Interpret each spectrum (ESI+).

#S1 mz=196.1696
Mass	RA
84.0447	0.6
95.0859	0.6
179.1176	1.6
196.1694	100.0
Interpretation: Best ion formula, uncertain: C12H22NO+. Elutes at 2.1 min.

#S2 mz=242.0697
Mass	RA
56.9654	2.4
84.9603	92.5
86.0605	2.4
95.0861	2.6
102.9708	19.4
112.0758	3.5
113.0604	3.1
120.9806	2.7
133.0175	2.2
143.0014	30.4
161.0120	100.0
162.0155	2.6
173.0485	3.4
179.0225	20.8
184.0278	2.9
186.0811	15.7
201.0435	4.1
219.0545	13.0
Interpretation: Reads as calcium adduct ion (CaC9H16NO4+). (p = 0.87). Elutes at 2.2 min.

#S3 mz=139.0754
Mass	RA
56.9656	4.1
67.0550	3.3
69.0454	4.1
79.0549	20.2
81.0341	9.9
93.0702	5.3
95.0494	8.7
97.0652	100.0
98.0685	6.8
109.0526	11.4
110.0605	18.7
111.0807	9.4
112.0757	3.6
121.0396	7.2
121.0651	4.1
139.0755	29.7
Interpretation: C8H11O2+; most likely C8H10O2 as [M+H]+. No structure assigned. (p = 0.77). Elutes at 2.2 min.
Annotated peaks: 139.0755 = precursor; 121.0651 = C8H9O+ (H2O lost); 111.0807 = C7H11O+ (CO lost); 97.0652 = C6H9O+ (C2H2O lost); 95.0494 = C6H7O+ (C2H4O lost); 93.0702 = C7H9+ (CH2O2 lost); 81.0341 = C5H5O+ (C3H6O lost); 79.0549 = C6H7+ (C2H4O2 lost)

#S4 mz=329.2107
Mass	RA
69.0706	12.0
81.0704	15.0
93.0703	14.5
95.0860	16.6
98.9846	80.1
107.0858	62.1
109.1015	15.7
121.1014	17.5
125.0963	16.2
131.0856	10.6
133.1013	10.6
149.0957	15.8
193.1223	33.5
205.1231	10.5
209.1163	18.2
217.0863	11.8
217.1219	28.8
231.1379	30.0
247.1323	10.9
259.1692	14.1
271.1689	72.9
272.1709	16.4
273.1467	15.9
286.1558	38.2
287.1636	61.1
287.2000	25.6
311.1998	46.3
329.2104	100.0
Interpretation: C21H29O3+; most likely C21H28O3 as [M+H]+. No structure assigned. Likely class: Benzopyrans. (p = 0.83). Elutes at 2.2 min.
Chance of each structure for C21H28O3 [M+H]+: CCCCCc1cc(O)c2c(c1)OC(C)(C)C1=C2C(=O)C(C)CC1, p=0.08; CCCCCc1cc(O)c2c(c1)OC(C)(C)C1=C2CC(C)CC1=O, p=0.08; not listed, p=0.84
Annotated peaks: 329.2104 = precursor; 311.1998 = C21H27O2+ (H2O lost); 287.2000 = C19H27O2+ (C2H2O lost); 287.1636 = C18H23O3+ (C3H6 lost); 286.1558 = C18H22O3+•; 271.1689 = C18H23O2+ (C3H6O lost); 259.1692 = C17H23O2+ (C4H6O lost); 247.1323 = C15H19O3+ (C6H10 lost); 231.1379 = C15H19O2+ (C6H10O lost); 217.1219 = C14H17O2+; 217.0863 = C13H13O3+; 209.1163 = C12H17O3+; 205.1231 = C13H17O2+; 193.1223 = C12H17O2+; 149.0957 = C10H13O+; 133.1013 = C10H13+; 131.0856 = C10H11+; 125.0963 = C8H13O+; 121.1014 = C9H13+; 109.1015 = C8H13+; 107.0858 = C8H11+; 95.0860 = C7H11+; 93.0703 = C7H9+; 81.0704 = C6H9+; 69.0706 = C5H9+

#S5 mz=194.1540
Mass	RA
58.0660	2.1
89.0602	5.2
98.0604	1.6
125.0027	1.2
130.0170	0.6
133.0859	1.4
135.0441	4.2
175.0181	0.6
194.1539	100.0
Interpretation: Best ion formula, uncertain: C12H20NO+. This spectrum alone may not be enough to confirm it. Elutes at 2.2 min.

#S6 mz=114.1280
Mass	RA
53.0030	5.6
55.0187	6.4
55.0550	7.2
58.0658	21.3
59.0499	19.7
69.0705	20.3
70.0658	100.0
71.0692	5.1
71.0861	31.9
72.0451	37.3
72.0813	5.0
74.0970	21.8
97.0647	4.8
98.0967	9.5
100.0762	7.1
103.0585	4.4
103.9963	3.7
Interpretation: Best ion formula, uncertain: C7H16N+. (p = 0.67). Elutes at 2.2 min.
Annotated peaks: 98.0967 = C6H12N+ (CH4 lost); 74.0970 = C4H12N+ (C3H4 lost); 72.0813 = C4H10N+ (C3H6 lost); 71.0861 = C5H11+ (C2H5N lost); 70.0658 = C4H8N+ (C3H8 lost); 69.0705 = C5H9+ (C2H7N lost); 58.0658 = C3H8N+ (C4H8 lost); 55.0550 = C4H7+ (C3H9N lost)

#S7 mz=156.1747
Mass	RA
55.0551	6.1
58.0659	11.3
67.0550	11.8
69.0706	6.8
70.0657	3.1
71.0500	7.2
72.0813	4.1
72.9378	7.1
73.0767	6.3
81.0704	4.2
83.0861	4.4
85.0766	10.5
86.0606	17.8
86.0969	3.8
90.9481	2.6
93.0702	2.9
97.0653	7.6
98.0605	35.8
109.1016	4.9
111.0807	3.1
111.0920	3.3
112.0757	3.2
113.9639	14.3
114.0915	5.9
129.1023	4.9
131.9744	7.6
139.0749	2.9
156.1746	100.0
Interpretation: Ion formula C10H22N+; adduct and structure open. Elutes at 2.1 min.

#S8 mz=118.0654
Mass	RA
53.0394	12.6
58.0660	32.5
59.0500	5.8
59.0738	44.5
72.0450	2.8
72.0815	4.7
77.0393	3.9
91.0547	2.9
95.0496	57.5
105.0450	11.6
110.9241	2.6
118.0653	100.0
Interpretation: Best ion formula, uncertain: C8H8N+. This spectrum alone may not be enough to confirm it. Elutes at 2.1 min.

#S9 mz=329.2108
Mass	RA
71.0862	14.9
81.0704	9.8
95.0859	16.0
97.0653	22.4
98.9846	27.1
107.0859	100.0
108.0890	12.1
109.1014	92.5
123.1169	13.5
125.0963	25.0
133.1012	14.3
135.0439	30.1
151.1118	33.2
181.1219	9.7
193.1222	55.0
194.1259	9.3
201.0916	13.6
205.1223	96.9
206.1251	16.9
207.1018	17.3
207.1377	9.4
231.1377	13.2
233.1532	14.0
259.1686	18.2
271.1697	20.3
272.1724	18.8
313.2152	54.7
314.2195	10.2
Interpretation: C21H29O3+; most likely C21H28O3 as [M+H]+. No structure assigned. (p = 0.75). Elutes at 2.1 min.
Annotated peaks: 271.1697 = C18H23O2+ (C3H6O lost); 259.1686 = C17H23O2+ (C4H6O lost); 233.1532 = C15H21O2+ (C6H8O lost); 231.1377 = C15H19O2+ (C6H10O lost); 207.1377 = C13H19O2+; 207.1018 = C12H15O3+; 205.1223 = C13H17O2+; 201.0916 = C13H13O2+; 193.1222 = C12H17O2+; 181.1219 = C11H17O2+; 151.1118 = C10H15O+; 135.0439 = C8H7O2+; 133.1012 = C10H13+; 125.0963 = C8H13O+; 123.1169 = C9H15+; 109.1014 = C8H13+; 107.0859 = C8H11+; 97.0653 = C6H9O+; 95.0859 = C7H11+; 81.0704 = C6H9+; 71.0862 = C5H11+

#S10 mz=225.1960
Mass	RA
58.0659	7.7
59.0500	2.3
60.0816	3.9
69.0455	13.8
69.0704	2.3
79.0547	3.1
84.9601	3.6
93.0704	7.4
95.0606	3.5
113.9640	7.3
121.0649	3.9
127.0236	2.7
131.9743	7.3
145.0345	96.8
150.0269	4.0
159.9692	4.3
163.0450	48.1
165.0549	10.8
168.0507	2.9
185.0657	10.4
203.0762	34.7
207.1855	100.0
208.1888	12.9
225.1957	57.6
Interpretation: Best ion formula, uncertain: C13H25N2O+. Elutes at 2.2 min.

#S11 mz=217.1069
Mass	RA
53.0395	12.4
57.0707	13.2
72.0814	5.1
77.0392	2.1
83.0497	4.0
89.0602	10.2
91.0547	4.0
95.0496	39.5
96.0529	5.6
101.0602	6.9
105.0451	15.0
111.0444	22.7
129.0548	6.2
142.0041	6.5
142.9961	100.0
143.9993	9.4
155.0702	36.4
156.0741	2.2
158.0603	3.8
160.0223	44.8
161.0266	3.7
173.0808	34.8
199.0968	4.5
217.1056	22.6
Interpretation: Best ion formula, uncertain: C10H17O5+. (p = 0.52). Elutes at 2.0 min.
Annotated peaks: 217.1056 = precursor; 199.0968 = C10H15O4+ (H2O lost); 173.0808 = C8H13O4+ (C2H4O lost); 155.0702 = C8H11O3+ (C2H6O2 lost); 129.0548 = C6H9O3+ (C4H8O2 lost); 111.0444 = C6H7O2+; 101.0602 = C5H9O2+; 95.0496 = C6H7O+; 91.0547 = C7H7+; 89.0602 = C4H9O2+; 83.0497 = C5H7O+; 57.0707 = C4H9+; 53.0395 = C4H5+

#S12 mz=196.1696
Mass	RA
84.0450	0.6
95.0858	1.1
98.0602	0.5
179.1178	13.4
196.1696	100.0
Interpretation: Ion formula C12H22NO+; adduct and structure open. This scan alone may not settle the call. Elutes at 2.1 min.

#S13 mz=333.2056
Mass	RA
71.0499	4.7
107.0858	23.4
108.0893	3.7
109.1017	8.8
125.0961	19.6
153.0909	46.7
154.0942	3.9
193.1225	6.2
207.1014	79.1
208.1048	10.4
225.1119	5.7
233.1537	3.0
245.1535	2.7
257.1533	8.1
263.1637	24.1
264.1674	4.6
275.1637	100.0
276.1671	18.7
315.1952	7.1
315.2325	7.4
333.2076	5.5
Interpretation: Tentatively Cannabichromanon, CCCCCc1cc(O)c2c(c1)OC(C)(C)C(CCC(C)=O)C2=O or a related isomer (C20H28O4, [M+H]+). (p = 0.52). Elutes at 2.2 min.
Chance of each structure for C20H28O4 [M+H]+: Cannabichromanon, CCCCCc1cc(O)c2c(c1)OC(C)(C)C(CCC(C)=O)C2=O, p=0.47; not listed, p=0.53
Annotated peaks: 333.2076 = precursor; 315.1952 = C20H27O3+ (H2O lost); 275.1637 = C17H23O3+ (C3H6O lost); 263.1637 = C16H23O3+ (C4H6O lost); 257.1533 = C17H21O2+ (C3H8O2 lost); 225.1119 = C12H17O4+; 207.1014 = C12H15O3+; 193.1225 = C12H17O2+; 153.0909 = C9H13O2+; 125.0961 = C8H13O+; 109.1017 = C8H13+; 107.0858 = C8H11+; 71.0499 = C4H7O+

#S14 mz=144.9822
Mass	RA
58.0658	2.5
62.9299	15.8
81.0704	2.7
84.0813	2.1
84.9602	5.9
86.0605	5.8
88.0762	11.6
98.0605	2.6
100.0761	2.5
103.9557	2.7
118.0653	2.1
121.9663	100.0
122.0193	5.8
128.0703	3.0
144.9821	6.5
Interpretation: Reads as iron adduct ion (FeC3H7NO2+). (p = 0.97). Elutes at 2.1 min.

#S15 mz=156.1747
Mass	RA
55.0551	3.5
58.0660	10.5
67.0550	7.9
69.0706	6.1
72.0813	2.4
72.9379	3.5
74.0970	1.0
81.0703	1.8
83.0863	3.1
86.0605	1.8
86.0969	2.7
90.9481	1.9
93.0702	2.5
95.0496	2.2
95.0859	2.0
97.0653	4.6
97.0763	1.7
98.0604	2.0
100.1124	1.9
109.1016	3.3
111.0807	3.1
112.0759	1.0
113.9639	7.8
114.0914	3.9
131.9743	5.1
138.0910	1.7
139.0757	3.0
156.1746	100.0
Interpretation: Ion formula C10H22N+; adduct and structure open. This scan alone may not settle the call. Elutes at 2.2 min.

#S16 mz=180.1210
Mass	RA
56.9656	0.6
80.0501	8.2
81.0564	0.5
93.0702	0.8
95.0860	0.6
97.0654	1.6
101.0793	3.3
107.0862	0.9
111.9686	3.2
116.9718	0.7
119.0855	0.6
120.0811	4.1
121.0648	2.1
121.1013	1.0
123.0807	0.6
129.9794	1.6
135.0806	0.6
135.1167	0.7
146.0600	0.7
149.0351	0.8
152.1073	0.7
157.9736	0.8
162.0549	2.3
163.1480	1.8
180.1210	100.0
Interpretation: Ion formula C10H15N2O+; adduct and structure open. The selected precursor is its M+1 isotope peak. (p = 0.90). Elutes at 2.1 min.

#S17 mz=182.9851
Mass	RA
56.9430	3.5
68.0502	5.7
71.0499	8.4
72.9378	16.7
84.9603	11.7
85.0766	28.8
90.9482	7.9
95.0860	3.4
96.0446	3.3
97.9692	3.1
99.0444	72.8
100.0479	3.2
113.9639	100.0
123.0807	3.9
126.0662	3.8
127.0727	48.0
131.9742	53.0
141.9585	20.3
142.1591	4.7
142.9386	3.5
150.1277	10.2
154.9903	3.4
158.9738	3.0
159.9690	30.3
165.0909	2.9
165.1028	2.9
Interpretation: Reads as inorganic or metal-containing ion. This scan alone may not settle the call. (p = 0.78). Elutes at 2.1 min.

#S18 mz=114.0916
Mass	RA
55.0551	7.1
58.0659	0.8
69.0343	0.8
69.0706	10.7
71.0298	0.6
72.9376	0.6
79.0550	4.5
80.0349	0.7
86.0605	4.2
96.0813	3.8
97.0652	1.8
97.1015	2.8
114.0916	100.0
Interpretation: Likely Caprolactam, OC1=NCCCCC1 (C6H11NO, [M+H]+). (p = 0.75). Elutes at 2.0 min.
Chance of each structure for C6H11NO [M+H]+: Caprolactam, OC1=NCCCCC1, p=0.75; not listed, p=0.25
Annotated peaks: 114.0916 = precursor; 97.0652 = C6H9O+ (NH3 lost); 96.0813 = C6H10N+ (H2O lost); 86.0605 = C4H8NO+ (C2H4 lost); 79.0550 = C6H7+ (H2O + NH3 lost); 69.0706 = C5H9+ (CH3NO lost); 69.0343 = C4H5O+ (C2H7N lost); 58.0659 = C3H8N+ (C3H4O lost); 55.0551 = C4H7+ (C2H5NO lost)

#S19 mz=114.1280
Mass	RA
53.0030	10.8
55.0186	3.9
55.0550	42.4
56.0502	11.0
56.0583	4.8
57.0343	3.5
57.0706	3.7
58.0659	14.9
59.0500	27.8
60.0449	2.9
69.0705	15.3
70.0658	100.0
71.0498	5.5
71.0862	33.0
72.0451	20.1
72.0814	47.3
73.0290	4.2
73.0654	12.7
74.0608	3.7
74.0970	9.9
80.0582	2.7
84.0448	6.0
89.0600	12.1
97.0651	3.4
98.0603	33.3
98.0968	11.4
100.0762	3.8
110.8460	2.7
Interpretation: C7H16N+; most likely C7H15N as [M+H]+. No structure assigned. This scan alone may not settle the call. (p = 0.89). Elutes at 2.0 min.
Chance of each structure for C7H15N [M+H]+: Azocane, C1CCCNCCC1, p=0.11; 2,6-Dimethylpiperidine, CC1CCCC(C)N1, p=0.05; 2-ethylpiperidine, CCC1CCCCN1, p=0.04; 2,4-dimethylpiperidine, CC1CCNC(C)C1, p=0.04; not listed, p=0.76
Annotated peaks: 98.0968 = C6H12N+ (CH4 lost); 74.0970 = C4H12N+ (C3H4 lost); 72.0814 = C4H10N+ (C3H6 lost); 71.0862 = C5H11+ (C2H5N lost); 70.0658 = C4H8N+ (C3H8 lost); 69.0705 = C5H9+ (C2H7N lost); 58.0659 = C3H8N+ (C4H8 lost); 56.0502 = C3H6N+ (C4H10 lost); 55.0550 = C4H7+ (C3H9N lost)

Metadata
Species named by the depositors: Water
Material: drinking water passive sampler extract
Method: in-house method, reversed-phase LC-HRMS
